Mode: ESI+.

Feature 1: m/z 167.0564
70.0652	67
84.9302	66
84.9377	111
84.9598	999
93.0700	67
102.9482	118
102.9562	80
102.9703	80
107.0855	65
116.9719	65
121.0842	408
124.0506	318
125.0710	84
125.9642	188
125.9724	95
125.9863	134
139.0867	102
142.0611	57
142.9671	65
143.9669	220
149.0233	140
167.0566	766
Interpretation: Tentative composition C6H7N4O2+. The call may need more than this one scan. Much of the strong signal is not assigned to this ion. Observed at 344 s.

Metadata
Species: Mus musculus
Acquired on: Q Exactive
Preparation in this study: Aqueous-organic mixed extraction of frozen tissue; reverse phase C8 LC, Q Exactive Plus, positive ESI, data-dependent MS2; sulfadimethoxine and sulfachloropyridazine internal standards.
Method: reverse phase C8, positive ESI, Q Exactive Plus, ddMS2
Treatment: Trypanosoma cruzi infection
Health: Chagas disease
Material: large intestine tissue
Time: 12 days post infection
Setting: 2.5 cm from anus
Study: Mice GIMap Large-Intestine Positive
MassIVE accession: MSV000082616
